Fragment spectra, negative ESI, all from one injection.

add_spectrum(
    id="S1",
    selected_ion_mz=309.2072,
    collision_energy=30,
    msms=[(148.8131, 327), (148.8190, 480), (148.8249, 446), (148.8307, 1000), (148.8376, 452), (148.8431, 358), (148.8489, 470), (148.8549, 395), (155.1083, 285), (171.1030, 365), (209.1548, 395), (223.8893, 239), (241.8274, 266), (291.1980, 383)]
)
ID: Ion formula C18H29O4-; adduct and structure open. Much of the strong signal is not assigned to this ion. Observed at 14.6 min.

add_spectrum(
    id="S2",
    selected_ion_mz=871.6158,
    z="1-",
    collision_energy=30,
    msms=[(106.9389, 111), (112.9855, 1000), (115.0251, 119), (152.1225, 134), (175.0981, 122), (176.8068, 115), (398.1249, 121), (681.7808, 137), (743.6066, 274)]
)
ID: Best ion formula, uncertain: C45H89N2NaO10P-. This ion alone may not settle the call. Observed at 13.4 min.
Assigned peaks: 112.9855 C2H2NaO4-

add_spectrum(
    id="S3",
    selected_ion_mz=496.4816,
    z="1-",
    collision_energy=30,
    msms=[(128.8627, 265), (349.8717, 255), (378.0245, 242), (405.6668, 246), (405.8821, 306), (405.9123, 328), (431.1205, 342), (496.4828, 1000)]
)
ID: Best ion formula, uncertain: C32H63O3-. The selected precursor is its M+1 isotope peak. Observed at 13.2 min.

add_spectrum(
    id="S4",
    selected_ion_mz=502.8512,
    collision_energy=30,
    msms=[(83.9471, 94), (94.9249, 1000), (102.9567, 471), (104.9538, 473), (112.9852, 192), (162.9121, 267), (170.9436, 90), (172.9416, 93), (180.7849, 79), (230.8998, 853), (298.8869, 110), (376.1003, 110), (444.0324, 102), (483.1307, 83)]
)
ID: Reads as inorganic or metal-containing ion. Observed at 17.4 min.

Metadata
Source: Helicoverpa armigera
Mass spectrometer: Thermo Fusion Tribrid Orbitrap
Study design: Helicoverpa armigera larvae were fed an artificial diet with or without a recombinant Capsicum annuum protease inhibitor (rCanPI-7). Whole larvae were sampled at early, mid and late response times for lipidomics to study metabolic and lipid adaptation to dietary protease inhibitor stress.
Material: whole larvae
Treatment: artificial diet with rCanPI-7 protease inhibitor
Method: negative mode
Medium: artificial diet
Time: late response (48 h)
Study: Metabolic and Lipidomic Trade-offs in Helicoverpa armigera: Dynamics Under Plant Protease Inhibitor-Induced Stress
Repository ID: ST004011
